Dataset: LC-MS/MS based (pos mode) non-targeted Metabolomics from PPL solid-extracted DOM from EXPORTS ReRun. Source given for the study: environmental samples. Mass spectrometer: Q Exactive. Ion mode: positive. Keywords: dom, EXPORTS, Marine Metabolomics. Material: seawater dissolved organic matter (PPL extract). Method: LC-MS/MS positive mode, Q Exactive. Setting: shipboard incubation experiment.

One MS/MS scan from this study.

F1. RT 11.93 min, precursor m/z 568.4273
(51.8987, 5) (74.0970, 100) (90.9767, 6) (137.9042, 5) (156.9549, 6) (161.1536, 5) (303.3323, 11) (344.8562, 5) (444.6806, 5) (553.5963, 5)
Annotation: By mass alone: 74.0970 C4H12N+. Candidate ion formulas, none certain: C36H59NO2P+ (score 0.09, explains 39%).
